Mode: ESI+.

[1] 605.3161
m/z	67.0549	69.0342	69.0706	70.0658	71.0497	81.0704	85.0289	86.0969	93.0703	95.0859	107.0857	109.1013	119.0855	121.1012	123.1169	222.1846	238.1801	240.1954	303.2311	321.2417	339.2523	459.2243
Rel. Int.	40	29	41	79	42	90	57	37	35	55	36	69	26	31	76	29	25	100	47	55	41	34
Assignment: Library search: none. No confident formula. Small ions: 123.1169 C9H15+, 121.1012 C9H13+, 119.0855 C9H11+, 109.1013 C8H13+, 107.0857 C8H11+, 95.0859 C7H11+, 93.0703 C7H9+, 86.0969 C5H12N+, 85.0289 C4H5O2+, 81.0704 C6H9+, 71.0497 C4H7O+, 70.0658 C4H8N+, 69.0706 C5H9+, 69.0342 C4H5O+, 67.0549 C5H7+. CE 27.5.

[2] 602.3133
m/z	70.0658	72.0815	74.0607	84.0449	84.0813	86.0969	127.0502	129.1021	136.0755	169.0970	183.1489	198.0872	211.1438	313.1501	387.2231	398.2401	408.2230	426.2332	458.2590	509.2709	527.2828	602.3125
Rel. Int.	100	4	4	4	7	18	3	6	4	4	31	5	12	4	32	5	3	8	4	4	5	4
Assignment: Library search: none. No confident formula. Small ions: 86.0969 C5H12N+, 84.0813 C5H10N+, 70.0658 C4H8N+. CE 27.5.

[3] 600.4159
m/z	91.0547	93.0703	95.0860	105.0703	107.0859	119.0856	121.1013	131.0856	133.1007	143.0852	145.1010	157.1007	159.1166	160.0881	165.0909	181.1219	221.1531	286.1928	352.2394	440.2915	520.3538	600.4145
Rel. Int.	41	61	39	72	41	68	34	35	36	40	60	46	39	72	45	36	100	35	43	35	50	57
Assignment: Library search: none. Formula candidates: C36H59NO4P+, score 0.14. Small ions: 159.1166 C12H15+, 157.1007 C12H13+, 145.1010 C11H13+, 143.0852 C11H11+, 133.1007 C10H13+, 131.0856 C10H11+, 121.1013 C9H13+, 119.0856 C9H11+, 107.0859 C8H11+, 105.0703 C8H9+, 95.0860 C7H11+, 93.0703 C7H9+, 91.0547 C7H7+. CE 27.5.

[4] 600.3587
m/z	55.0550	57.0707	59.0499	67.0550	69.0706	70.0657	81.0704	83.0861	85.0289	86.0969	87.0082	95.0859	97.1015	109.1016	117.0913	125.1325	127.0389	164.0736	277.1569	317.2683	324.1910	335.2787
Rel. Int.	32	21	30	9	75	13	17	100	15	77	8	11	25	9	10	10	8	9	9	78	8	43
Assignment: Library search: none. Formula candidates: C27H54NO13+, score 0.71. If C27H54NO13+: fragment formulas: 335.2787 C18H39O5+, 317.2683 C18H37O4+, 127.0389 C6H7O3+, 125.1325 C9H17+, 117.0913 C6H13O2+, 109.1016 C8H13+, 97.1015 C7H13+, 95.0859 C7H11+, 87.0082 C3H3O3+, 85.0289 C4H5O2+, 83.0861 C6H11+, 81.0704 C6H9+, 69.0706 C5H9+, 67.0550 C5H7+, 59.0499 C3H7O+, 57.0707 C4H9+, 55.0550 C4H7+. CE 27.5.

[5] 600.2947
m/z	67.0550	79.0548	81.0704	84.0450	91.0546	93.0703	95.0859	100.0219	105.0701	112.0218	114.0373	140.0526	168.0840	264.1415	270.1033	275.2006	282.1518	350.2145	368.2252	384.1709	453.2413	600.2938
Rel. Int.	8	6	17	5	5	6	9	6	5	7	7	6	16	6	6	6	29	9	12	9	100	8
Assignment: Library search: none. No confident formula. Small ions: 105.0701 C8H9+, 95.0859 C7H11+, 93.0703 C7H9+, 91.0546 C7H7+, 81.0704 C6H9+, 79.0548 C6H7+, 67.0550 C5H7+. CE 27.5.

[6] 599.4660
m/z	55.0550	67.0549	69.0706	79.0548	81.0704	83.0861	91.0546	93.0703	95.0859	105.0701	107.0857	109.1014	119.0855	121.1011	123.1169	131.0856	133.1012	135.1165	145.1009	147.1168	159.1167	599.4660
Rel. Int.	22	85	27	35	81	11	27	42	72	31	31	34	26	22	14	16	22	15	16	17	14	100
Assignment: Tentative composition C38H63O5+. CE 27.5.
Peaks: 55.0550 = C4H7+ | 67.0549 = C5H7+ | 69.0706 = C5H9+ | 79.0548 = C6H7+ | 81.0704 = C6H9+ | 83.0861 = C6H11+ | 91.0546 = C7H7+ | 93.0703 = C7H9+ | 95.0859 = C7H11+ | 105.0701 = C8H9+ | 107.0857 = C8H11+ | 109.1014 = C8H13+ | 119.0855 = C9H11+ | 121.1011 = C9H13+ | 123.1169 = C9H15+ | 131.0856 = C10H11+ | 133.1012 = C10H13+ | 135.1165 = C10H15+ | 145.1009 = C11H13+ | 147.1168 = C11H15+ | 159.1167 = C12H15+ | 599.4660 = C38H63O5+ (precursor)

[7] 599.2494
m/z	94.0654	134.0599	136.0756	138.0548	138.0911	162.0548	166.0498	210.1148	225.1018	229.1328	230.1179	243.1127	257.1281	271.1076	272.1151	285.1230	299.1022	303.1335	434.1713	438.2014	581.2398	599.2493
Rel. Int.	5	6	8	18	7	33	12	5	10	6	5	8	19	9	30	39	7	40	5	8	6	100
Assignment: Likely formula C33H34N4O7 ([M+H]+, ion C33H35N4O7+). Likely class: Tetrapyrroles and derivatives. (p = 0.83). CE 27.5.
Peaks: 94.0654 = C6H8N+ | 134.0599 = C8H8NO+ | 136.0756 = C8H10NO+ | 138.0548 = C7H8NO2+ | 138.0911 = C8H12NO+ | 162.0548 = C9H8NO2+ | 166.0498 = C8H8NO3+ | 210.1148 = C14H14N2+• | 225.1018 = C14H13N2O+ | 229.1328 = C14H17N2O+ | 230.1179 = C14H16NO2+ | 243.1127 = C14H15N2O2+ | 257.1281 = C15H17N2O2+ | 271.1076 = C15H15N2O3+ | 272.1151 = C15H16N2O3+• | 285.1230 = C16H17N2O3+ | 299.1022 = C16H15N2O4+ | 303.1335 = C16H19N2O4+ | 434.1713 = C24H24N3O5+ loss of C9H11NO2 | 438.2014 = C24H28N3O5+ loss of C9H7NO2 | 581.2398 = C33H33N4O6+ loss of H2O | 599.2493 = C33H35N4O7+ (precursor)
Structure candidates for C33H34N4O7 [M+H]+, most likely first: C=CC1=C(C)C(=Cc2[nH]c(C=C3N=C(C=C4NC(=O)C(C)=C4C4CO4)C(C)=C3CCC(=O)O)c(CCC(=O)O)c2C)NC1=O (in silico), p=6% | C=CC1=C(C)C(=Cc2[nH]c(C(=O)c3[nH]c(C=C4NC(=O)C(C)=C4CCC(=O)O)c(CCC(=O)O)c3C)c(C)c2C=C)NC1=O, p=3% | C=CC1=C(C)C(=Cc2[nH]c(C(=O)c3[nH]c(C=C4NC(=O)C(C)=C4C=C)c(C)c3CCC(=O)O)c(CCC(=O)O)c2C)NC1=O, p=3% | none of these, p=88%

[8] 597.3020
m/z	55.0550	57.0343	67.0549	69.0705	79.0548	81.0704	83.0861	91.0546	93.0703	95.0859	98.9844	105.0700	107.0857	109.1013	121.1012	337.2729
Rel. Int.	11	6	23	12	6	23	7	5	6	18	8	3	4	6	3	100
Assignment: Tentatively the lipid LPI 18:2 (C27H49O12P, [M+H]+). (p = 0.59). CE 27.5.
Peaks: 55.0550 = C4H7+ | 57.0343 = C3H5O+ | 67.0549 = C5H7+ | 69.0705 = C5H9+ | 79.0548 = C6H7+ | 81.0704 = C6H9+ | 83.0861 = C6H11+ | 91.0546 = C7H7+ | 93.0703 = C7H9+ | 95.0859 = C7H11+ | 98.9844 = H4O4P+ | 107.0857 = C8H11+ | 109.1013 = C8H13+ | 337.2729 = C21H37O3+

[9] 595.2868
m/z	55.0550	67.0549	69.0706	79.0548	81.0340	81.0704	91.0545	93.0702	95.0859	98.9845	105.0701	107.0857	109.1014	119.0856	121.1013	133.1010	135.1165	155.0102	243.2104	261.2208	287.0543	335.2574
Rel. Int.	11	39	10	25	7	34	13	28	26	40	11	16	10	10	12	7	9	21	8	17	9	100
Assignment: Tentatively the lipid LPI 18:3 (C27H47O12P, [M+H]+). (p = 0.70). CE 27.5.
Peaks: 55.0550 = C4H7+ | 67.0549 = C5H7+ | 69.0706 = C5H9+ | 79.0548 = C6H7+ | 81.0340 = C5H5O+ | 81.0704 = C6H9+ | 91.0545 = C7H7+ | 93.0702 = C7H9+ | 95.0859 = C7H11+ | 98.9845 = H4O4P+ | 105.0701 = C8H9+ | 107.0857 = C8H11+ | 109.1014 = C8H13+ | 119.0856 = C9H11+ | 121.1013 = C9H13+ | 133.1010 = C10H13+ | 135.1165 = C10H15+ | 155.0102 = C3H8O5P+ | 243.2104 = C18H27+ | 261.2208 = C18H29O+ | 335.2574 = C21H35O3+

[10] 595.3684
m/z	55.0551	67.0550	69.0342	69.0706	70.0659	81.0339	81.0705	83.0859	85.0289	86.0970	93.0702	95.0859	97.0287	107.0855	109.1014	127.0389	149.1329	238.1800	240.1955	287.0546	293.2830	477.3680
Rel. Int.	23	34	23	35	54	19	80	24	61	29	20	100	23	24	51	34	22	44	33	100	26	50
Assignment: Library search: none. No confident formula. Small ions: 149.1329 C11H17+, 109.1014 C8H13+, 107.0855 C8H11+, 97.0287 C5H5O2+, 95.0859 C7H11+, 93.0702 C7H9+, 86.0970 C5H12N+, 85.0289 C4H5O2+, 83.0859 C6H11+, 81.0705 C6H9+, 81.0339 C5H5O+, 70.0659 C4H8N+, 69.0706 C5H9+, 69.0342 C4H5O+, 67.0550 C5H7+, 55.0551 C4H7+. CE 27.5.

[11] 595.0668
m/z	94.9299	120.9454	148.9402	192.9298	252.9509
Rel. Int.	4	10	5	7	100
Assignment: Likely inorganic or metal-containing ion. (p = 0.65). CE 27.5.

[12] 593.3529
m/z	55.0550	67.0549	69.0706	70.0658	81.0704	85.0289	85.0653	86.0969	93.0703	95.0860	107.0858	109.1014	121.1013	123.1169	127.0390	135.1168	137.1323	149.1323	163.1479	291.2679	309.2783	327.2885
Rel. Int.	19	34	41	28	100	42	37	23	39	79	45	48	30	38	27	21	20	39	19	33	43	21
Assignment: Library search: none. No confident formula. Small ions: 163.1479 C12H19+, 149.1323 C11H17+, 137.1323 C10H17+, 135.1168 C10H15+, 123.1169 C9H15+, 121.1013 C9H13+, 109.1014 C8H13+, 107.0858 C8H11+, 95.0860 C7H11+, 93.0703 C7H9+, 86.0969 C5H12N+, 85.0653 C5H9O+, 85.0289 C4H5O2+, 81.0704 C6H9+, 70.0658 C4H8N+, 69.0706 C5H9+, 67.0549 C5H7+, 55.0550 C4H7+. CE 27.5.

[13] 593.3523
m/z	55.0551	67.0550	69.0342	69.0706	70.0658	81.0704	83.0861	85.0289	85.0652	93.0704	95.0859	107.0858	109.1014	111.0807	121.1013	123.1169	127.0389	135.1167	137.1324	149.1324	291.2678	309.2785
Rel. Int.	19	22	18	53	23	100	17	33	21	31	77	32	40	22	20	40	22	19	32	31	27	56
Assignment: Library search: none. No confident formula. Small ions: 149.1324 C11H17+, 137.1324 C10H17+, 135.1167 C10H15+, 123.1169 C9H15+, 121.1013 C9H13+, 111.0807 C7H11O+, 109.1014 C8H13+, 107.0858 C8H11+, 95.0859 C7H11+, 93.0704 C7H9+, 85.0652 C5H9O+, 85.0289 C4H5O2+, 83.0861 C6H11+, 81.0704 C6H9+, 70.0658 C4H8N+, 69.0706 C5H9+, 69.0342 C4H5O+, 67.0550 C5H7+, 55.0551 C4H7+. CE 27.5.

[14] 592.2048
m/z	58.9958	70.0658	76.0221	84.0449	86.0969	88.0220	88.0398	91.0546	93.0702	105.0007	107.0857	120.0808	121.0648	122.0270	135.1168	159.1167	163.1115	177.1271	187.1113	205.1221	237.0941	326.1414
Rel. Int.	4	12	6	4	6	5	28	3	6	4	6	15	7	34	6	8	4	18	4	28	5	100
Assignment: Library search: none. Formula candidates: C25H38NO13S+, score 0.11. Small ions: 159.1167 C12H15+, 135.1168 C10H15+, 120.0808 C8H10N+, 107.0857 C8H11+, 93.0702 C7H9+, 88.0398 C3H6NO2+, 86.0969 C5H12N+, 70.0658 C4H8N+. CE 27.5.

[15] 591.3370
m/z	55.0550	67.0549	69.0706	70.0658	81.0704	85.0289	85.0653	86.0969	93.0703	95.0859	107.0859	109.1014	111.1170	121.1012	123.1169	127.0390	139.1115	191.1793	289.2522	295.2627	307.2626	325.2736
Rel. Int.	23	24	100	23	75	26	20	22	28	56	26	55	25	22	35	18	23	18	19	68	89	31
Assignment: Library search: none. No confident formula. Small ions: 123.1169 C9H15+, 121.1012 C9H13+, 111.1170 C8H15+, 109.1014 C8H13+, 107.0859 C8H11+, 95.0859 C7H11+, 93.0703 C7H9+, 86.0969 C5H12N+, 85.0653 C5H9O+, 85.0289 C4H5O2+, 81.0704 C6H9+, 70.0658 C4H8N+, 69.0706 C5H9+, 67.0549 C5H7+, 55.0550 C4H7+. CE 27.5.

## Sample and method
Source given for the study: Carica papaya
Mass spectrometer: Q Exactive
Study: Reference metabolome of Carica papaya, several tissues, redundant spectra removed
